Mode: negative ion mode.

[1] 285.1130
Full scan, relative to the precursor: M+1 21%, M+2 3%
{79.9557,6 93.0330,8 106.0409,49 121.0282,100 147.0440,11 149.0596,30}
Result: Tentative composition C17H17O4-. Elutes at 259 s. CE 60.

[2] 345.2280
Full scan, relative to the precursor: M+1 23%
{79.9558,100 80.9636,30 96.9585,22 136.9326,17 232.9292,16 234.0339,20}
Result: Tentative composition C18H33O6-. A better scan would help confirm this. Much of the strong signal is not assigned to this ion. Elutes at 265 s. CE 60.

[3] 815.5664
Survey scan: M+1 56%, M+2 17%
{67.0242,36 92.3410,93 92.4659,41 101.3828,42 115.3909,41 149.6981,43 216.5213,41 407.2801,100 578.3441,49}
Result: Tentative composition C48H79O10-. This ion alone may not settle the call. Much of the strong signal is not assigned to this ion. Elutes at 265 s. CE 60.

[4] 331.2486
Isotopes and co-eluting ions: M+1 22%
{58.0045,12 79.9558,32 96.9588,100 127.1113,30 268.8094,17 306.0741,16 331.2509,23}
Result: Tentative composition C18H35O5-. A better scan would help confirm this. Much of the strong signal is not assigned to this ion. Elutes at 265 s. CE 60.

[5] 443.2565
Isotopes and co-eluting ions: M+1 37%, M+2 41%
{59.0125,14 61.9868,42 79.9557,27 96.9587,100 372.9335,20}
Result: Tentative composition C24H40ClO5-. This ion alone may not settle the call. Much of the strong signal is not assigned to this ion. Elutes at 267 s. CE 60.

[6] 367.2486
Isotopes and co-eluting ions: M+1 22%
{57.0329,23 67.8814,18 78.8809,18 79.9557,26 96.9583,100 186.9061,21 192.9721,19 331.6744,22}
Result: Tentative composition C21H35O5-. Much of the strong signal is not assigned to this ion. Elutes at 267 s. CE 60.

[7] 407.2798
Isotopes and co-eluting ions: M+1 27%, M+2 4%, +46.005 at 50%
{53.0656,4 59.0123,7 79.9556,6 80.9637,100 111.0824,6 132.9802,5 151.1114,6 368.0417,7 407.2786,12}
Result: Tentative composition C24H39O5-. A better scan would help confirm this. Much of the strong signal is not assigned to this ion. Elutes at 274 s. CE 60.

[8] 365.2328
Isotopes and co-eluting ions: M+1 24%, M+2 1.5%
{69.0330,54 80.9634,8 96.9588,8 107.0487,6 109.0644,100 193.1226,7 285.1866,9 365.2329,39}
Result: Tentative composition C21H33O5-. A better scan would help confirm this. Elutes at 274 s. CE 60.

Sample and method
Source: Rattus norvegicus
Instrument: Thermo Q Exactive Orbitrap
Material: feces
Time: 2 weeks
Health: CCl4-induced liver fibrosis
Dose: 100 mg/kg body weight
Run details: treatment: 40% CCl4 + corn oil(Two times each week); sample source: Sily
Data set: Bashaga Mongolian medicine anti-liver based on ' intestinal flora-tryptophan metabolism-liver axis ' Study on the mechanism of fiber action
